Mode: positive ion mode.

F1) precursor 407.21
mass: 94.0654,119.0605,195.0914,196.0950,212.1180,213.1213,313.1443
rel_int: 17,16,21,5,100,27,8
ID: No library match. Formula: undetermined. Small ions: 119.0605 C7H7N2+, 94.0654 C6H8N+. RT 4.1 min.

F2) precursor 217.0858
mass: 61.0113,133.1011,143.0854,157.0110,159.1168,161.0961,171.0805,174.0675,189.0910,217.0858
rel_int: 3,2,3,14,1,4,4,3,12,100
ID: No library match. Formula: undetermined. Small ions: 143.0854 C11H11+. RT 4.2 min.

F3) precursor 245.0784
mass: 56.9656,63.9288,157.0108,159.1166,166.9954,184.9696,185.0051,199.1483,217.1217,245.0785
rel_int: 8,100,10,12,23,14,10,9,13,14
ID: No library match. Formula: undetermined. RT 4.2 min.

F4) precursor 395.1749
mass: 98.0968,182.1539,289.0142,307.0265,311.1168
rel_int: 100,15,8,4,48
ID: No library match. Formula: undetermined. Small ions: 98.0968 C6H12N+. RT 4.2 min.

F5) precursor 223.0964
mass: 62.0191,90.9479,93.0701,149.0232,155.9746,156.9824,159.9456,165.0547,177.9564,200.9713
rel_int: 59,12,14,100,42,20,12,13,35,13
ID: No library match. Formula: undetermined. Small ions: 93.0701 C7H9+. RT 4.2 min.

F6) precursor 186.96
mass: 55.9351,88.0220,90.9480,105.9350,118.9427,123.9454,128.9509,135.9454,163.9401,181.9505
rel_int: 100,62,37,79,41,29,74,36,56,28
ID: Likely inorganic or metal-containing ion. Confidence 0.80. RT 4.2 min.

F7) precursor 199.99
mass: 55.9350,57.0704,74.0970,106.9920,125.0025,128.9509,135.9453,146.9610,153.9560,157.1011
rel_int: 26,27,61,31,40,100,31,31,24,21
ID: Likely iron adduct ion: FeC4H13O3Cl+. Confidence 0.94. RT 4.2 min.

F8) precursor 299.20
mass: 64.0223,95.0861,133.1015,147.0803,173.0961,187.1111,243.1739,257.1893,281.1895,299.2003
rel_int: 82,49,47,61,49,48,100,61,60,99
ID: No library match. Formula: undetermined. Small ions: 147.0803 C10H11O+, 133.1015 C10H13+, 95.0861 C7H11+. RT 4.3 min.

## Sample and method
Sample origin: Euphorbiaceae
Instrument: Q-Exactive Plus
Preparation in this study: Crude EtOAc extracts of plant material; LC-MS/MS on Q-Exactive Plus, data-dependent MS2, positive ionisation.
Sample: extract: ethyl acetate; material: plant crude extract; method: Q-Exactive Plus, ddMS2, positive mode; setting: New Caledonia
Data set: New Caledonian Euphorbiaceae part2
